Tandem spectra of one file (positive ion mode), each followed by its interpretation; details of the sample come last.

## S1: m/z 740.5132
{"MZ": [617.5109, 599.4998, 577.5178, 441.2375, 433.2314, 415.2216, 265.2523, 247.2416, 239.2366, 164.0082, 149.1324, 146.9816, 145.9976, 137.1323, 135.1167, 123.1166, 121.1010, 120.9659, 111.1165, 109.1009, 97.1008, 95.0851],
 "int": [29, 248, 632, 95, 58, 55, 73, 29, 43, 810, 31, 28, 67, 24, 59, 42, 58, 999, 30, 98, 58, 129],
 "assignment": ["", "C37H68NaO4+ (C2H8NO4P lost)", "", "C21H39NaO6P+", "C19H39NaO7P+", "C19H37NaO6P+", "C18H33O+", "", "C16H31O+", "C2H8NNaO4P+", "", "", "C2H6NNaO3P+", "", "C10H15+", "C9H15+", "C9H13+", "", "", "C8H13+", "C7H13+", "C7H11+"]}
Call: The ion is C39H76NNaO8P+. Likely class: Glycerophospholipids. Retention 56.2 min.

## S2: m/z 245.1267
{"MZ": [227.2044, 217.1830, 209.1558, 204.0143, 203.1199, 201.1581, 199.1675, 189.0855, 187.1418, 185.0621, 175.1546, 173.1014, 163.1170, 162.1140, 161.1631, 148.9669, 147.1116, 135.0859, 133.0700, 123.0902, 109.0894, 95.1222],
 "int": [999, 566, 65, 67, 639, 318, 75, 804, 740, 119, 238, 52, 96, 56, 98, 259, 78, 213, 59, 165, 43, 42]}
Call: Ion formula probably C14H17N2O2+. A better scan would help confirm this. Much of the strong signal is not assigned to this ion. Retention 8.4 min.

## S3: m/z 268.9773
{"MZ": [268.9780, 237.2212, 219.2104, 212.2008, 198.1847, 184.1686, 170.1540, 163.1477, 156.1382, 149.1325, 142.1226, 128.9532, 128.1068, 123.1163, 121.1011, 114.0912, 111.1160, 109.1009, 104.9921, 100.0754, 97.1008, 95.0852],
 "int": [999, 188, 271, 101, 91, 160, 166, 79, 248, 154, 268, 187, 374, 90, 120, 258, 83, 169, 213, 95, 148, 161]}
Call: Not annotated. Retention 21.0 min.

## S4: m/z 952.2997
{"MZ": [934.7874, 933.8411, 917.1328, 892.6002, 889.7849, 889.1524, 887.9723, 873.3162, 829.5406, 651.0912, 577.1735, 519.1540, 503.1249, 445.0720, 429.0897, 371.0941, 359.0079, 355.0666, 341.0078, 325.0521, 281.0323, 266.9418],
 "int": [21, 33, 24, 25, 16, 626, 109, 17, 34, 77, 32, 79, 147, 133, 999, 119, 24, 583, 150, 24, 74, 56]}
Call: Reads as siloxane background ion. A better scan would help confirm this. Retention 60.0 min.

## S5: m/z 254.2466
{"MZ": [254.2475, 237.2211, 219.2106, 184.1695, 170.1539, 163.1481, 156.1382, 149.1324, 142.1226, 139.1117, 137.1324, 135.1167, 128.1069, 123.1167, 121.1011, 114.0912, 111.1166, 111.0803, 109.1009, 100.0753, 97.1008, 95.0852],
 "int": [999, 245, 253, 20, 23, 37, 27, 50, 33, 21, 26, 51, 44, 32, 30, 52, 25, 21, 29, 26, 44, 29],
 "assignment": ["precursor", "C16H29O+ (NH3 lost)", "C16H27+ (H2O + NH3 lost)", "C11H22NO+ (C5H10 lost)", "C10H20NO+ (C6H12 lost)", "", "C9H18NO+ (C7H14 lost)", "", "C8H16NO+ (C8H16 lost)", "C9H15O+ (C7H17N lost)", "C10H17+ (C6H15NO lost)", "C10H15+ (C6H17NO lost)", "C7H14NO+ (C9H18 lost)", "C9H15+ (C7H17NO lost)", "C9H13+ (C7H19NO lost)", "C6H12NO+ (C10H20 lost)", "C8H15+ (C8H17NO lost)", "C7H11O+ (C9H21N lost)", "C8H13+ (C8H19NO lost)", "C5H10NO+ (C11H22 lost)", "C7H13+ (C9H19NO lost)", "C7H11+ (C9H21NO lost)"]}
Call: A weak lead: FA 16:1 amide, C16H31NO, [M+H]+. Retention 23.4 min.

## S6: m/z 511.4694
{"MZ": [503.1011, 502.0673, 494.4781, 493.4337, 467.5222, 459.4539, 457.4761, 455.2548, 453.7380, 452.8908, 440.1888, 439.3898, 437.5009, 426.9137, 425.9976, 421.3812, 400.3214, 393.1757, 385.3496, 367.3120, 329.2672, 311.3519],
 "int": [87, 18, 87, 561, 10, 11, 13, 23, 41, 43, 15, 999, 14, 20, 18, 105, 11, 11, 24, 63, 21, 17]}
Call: The ion is C32H63O4+. A better scan would help confirm this. Much of the strong signal is not assigned to this ion. Retention 33.5 min.

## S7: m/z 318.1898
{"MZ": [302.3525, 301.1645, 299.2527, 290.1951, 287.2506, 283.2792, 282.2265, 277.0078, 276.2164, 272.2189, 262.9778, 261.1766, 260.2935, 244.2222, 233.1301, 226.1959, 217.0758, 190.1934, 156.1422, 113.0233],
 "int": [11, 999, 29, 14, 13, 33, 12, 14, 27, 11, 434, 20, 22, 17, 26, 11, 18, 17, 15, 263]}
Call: Mass differences fit NH3 to 301.1645. By mass alone: 113.0233 C5H5O3+. Retention 7.9 min.

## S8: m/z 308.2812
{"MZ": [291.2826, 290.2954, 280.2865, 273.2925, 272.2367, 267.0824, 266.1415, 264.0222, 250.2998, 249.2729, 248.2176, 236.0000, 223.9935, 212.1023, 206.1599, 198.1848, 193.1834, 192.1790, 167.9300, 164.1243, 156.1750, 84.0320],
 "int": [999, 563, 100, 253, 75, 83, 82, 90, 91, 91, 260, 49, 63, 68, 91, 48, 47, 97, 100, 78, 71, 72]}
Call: Mass differences fit CO to 280.2865. Retention 29.6 min.

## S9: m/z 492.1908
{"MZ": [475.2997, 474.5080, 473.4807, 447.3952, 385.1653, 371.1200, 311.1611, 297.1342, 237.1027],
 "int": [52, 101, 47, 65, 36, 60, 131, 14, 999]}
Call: Unknown. Retention 49.4 min.

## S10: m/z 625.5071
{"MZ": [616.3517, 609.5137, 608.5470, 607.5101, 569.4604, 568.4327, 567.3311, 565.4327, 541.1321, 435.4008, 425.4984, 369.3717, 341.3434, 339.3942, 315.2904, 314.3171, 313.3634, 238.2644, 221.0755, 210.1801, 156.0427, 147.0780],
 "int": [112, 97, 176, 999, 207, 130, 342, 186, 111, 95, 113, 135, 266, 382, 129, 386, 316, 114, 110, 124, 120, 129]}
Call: Ion formula probably C41H67O4+. The selected precursor is its M+2 isotope peak. Retention 44.1 min.

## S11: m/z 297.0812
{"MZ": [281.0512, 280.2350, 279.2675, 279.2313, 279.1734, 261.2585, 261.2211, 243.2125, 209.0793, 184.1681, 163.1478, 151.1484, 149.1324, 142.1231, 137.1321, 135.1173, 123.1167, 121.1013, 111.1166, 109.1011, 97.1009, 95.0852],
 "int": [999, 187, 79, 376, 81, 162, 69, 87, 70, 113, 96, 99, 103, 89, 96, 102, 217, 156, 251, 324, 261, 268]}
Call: By mass alone: 135.1173 C10H15+, 121.1013 C9H13+, 95.0852 C7H11+. Retention 21.2 min.

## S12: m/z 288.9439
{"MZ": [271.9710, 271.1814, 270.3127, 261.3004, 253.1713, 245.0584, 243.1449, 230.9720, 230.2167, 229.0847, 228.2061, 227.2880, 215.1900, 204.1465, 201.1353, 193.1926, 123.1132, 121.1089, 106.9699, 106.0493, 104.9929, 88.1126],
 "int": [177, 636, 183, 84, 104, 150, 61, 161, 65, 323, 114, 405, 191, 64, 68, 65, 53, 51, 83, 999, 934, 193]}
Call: By mass alone: 88.1126 C5H14N+. Retention 89.4 min.

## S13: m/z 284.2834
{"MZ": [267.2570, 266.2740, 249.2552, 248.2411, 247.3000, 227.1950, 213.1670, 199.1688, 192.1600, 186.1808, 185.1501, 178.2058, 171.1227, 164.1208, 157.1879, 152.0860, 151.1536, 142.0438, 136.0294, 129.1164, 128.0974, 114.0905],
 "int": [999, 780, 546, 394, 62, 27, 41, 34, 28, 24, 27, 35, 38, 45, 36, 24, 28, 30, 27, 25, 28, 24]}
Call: Mass differences fit NH3 to 267.2570, H2O to 266.2740. Retention 26.7 min.

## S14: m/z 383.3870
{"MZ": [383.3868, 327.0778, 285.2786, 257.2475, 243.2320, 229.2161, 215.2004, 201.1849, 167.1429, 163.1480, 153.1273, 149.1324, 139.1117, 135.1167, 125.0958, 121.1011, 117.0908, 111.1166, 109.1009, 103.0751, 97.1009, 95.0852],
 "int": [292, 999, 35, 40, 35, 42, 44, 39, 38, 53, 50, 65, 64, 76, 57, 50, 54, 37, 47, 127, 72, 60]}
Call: Likely formula C25H50O2 ([M+H]+, ion C25H51O2+). Much of the strong signal is not assigned to this ion. Retention 59.9 min.

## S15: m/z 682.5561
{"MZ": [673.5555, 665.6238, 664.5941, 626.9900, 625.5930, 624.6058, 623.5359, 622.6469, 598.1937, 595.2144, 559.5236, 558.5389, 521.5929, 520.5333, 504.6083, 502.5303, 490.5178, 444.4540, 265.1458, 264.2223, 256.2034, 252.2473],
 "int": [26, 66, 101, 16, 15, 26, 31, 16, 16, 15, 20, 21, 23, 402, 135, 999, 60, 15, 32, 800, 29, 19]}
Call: Ion formula probably C40H76NO7+. A better scan would help confirm this. Retention 41.9 min.

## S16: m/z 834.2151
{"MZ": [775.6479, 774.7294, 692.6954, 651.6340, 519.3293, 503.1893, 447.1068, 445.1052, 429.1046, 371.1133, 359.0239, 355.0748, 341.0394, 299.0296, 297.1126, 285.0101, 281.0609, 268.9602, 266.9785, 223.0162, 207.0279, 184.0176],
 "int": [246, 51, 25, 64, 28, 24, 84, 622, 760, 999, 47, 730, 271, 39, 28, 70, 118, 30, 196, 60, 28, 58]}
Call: Reads as siloxane background ion. A better scan would help confirm this. Retention 57.8 min.

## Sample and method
Sample origin: Homo sapiens
MS platform: LTQ Orbitrap Velos
Treatment: mock infection
Time: 18 hours
Method: lipidomics, positive mode
Material: Calu-3 2B4 cells
Dataset: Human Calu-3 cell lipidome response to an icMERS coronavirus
